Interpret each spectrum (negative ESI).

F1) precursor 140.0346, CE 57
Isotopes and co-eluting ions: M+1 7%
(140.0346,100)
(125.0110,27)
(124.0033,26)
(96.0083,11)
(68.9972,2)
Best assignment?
Ion C6H6NO3-, likely [M-H]- of C6H7NO3; structure open. Estimated probability 0.77. Retention 32 s.

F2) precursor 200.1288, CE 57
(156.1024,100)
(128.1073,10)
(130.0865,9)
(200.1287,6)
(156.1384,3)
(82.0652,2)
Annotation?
Ion C10H18NO3-, likely [M-H]- of C10H19NO3; structure open. Estimated probability 0.87. The spectrum may be mixed. Retention 30 s.

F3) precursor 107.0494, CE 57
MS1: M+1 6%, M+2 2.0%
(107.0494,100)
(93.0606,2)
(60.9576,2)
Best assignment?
The ion is C7H7O-. May be an in-source fragment. Retention 33 s.

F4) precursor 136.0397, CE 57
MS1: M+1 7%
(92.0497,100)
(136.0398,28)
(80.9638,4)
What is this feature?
Ion C7H6NO2-, likely [M-H]- of C7H7NO2; structure open. Estimated probability 0.87. Retention 29 s.
Ranked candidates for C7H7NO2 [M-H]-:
  4-aminobenzoic acid, Nc1ccc(C(=O)O)cc1: 0.30
  3-Pyridylacetic acid, O=C(O)Cc1cccnc1: 0.06
  not listed: 0.64

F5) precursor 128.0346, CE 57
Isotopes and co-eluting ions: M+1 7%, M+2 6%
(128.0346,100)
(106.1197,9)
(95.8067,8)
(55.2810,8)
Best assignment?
Ion formula probably C5H6NO3-. A better scan would help confirm this. Retention 31 s.

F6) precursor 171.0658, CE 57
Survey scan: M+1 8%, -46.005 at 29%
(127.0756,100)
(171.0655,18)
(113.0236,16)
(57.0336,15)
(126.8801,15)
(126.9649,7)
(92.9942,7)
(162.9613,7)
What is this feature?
Ion formula probably C8H11O4-. Estimated probability 0.83. Retention 29 s.

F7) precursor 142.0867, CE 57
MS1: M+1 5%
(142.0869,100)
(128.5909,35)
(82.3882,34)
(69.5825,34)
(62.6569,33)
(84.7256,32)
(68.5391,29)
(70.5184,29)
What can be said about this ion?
The ion is C7H12NO2-. May be an in-source fragment. Much of the strong signal is not assigned to this ion. Retention 31 s.

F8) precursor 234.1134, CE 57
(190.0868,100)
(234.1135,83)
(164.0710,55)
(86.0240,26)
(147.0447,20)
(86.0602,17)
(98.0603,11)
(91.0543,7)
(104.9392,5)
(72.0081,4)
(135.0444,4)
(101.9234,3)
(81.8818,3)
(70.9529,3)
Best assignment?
Likely Phe-C4:0, CCCC(=O)NC(Cc1ccccc1)C(=O)O (C13H17NO3, [M-H]-). Likely class: Carboxylic acids and derivatives. Estimated probability 0.78. The spectrum may be mixed. Retention 33 s.
Ranked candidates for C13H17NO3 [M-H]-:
  Phe-C4:0, CCCC(=O)NC(Cc1ccccc1)C(=O)O: 0.78
  2-(2-methylpropanoylamino)-3-phenylpropanoic acid, CC(C)C(=O)NC(Cc1ccccc1)C(=O)O: 0.10
  not listed: 0.12

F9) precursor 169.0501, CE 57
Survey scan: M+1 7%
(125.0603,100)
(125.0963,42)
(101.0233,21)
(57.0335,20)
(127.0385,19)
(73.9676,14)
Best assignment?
Ion formula probably C8H9O4-. Estimated probability 0.71. Retention 30 s.

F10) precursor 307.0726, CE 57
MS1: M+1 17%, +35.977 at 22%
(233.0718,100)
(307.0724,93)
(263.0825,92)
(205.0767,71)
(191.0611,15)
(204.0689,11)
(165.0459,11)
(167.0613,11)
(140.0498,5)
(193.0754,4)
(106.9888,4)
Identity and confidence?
Likely Flazin, O=C(O)c1cc2c([nH]c3ccccc32)c(-c2ccc(CO)o2)n1 (C17H12N2O4, [M-H]-). Likely class: Harmala alkaloids. Estimated probability 0.75. Retention 32 s.
Ranked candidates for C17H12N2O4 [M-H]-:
  Flazin, O=C(O)c1cc2c([nH]c3ccccc32)c(-c2ccc(CO)o2)n1: 0.75
  not listed: 0.25

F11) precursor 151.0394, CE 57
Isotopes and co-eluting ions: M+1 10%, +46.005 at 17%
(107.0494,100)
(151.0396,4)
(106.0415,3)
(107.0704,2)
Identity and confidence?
Ion C8H7O3-, likely [M-H]- of C8H8O3; structure open. Likely class: Benzene and substituted derivatives. Estimated probability 0.87. Retention 33 s.
Ranked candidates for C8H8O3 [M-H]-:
  2-Hydroxyphenylacetic acid, O=C(O)Cc1ccccc1O: 0.28
  4-hydroxy-3-methylbenzoic acid, Cc1cc(C(=O)O)ccc1O: 0.08
  3-Methylsalicylic acid, Cc1cccc(C(=O)O)c1O: 0.07
  6-Methylsalicylic acid, Cc1cccc(O)c1C(=O)O: 0.06
  5-Methylsalicylic acid, Cc1ccc(O)c(C(=O)O)c1: 0.04
  not listed: 0.47

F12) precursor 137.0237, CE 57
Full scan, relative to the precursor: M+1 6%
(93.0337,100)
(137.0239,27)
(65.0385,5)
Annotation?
Ion C7H5O3-, likely [M-H]- of C7H6O3; structure open. Estimated probability 0.84. Retention 30 s.
Ranked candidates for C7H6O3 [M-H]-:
  Salicylic acid, O=C(O)c1ccccc1O: 0.36
  7-oxabicyclo[4.1.0]hepta-2,4-diene-2-carboxylic acid, O=C(O)C1=CC=CC2OC12: 0.12
  4-Hydroxybenzoic acid, O=C(O)c1ccc(O)cc1: 0.08
  not listed: 0.44

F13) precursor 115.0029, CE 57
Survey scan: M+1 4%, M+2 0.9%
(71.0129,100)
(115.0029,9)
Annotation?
Ion C4H3O4-, likely [M-H]- of C4H4O4; structure open. A better scan would help confirm this. Estimated probability 0.91. Retention 34 s.
Ranked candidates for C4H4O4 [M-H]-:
  Fumaric acid, O=C(O)C=CC(=O)O: 0.32
  3-hydroxy-4-oxobut-2-enoic acid, O=CC(O)=CC(=O)O: 0.04
  not listed: 0.64

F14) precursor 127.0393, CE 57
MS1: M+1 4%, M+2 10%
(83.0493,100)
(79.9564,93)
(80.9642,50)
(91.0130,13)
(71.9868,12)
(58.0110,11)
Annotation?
Likely inorganic or metal-containing ion. Estimated probability 0.80. Retention 31 s.

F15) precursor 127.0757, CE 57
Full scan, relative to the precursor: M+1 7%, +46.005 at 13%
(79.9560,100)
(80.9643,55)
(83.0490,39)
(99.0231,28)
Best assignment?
Ion formula probably C7H11O2-. This ion alone may not settle the call. Retention 29 s.

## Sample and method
Mass spectrometer: Thermo Q Exactive HF hybrid Orbitrap
Study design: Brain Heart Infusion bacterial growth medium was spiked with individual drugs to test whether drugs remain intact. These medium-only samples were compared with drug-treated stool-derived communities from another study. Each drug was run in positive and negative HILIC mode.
Run type: pooled QC
Run details: material: Media; factor: Pool; sample source: bacterial growth media
Study: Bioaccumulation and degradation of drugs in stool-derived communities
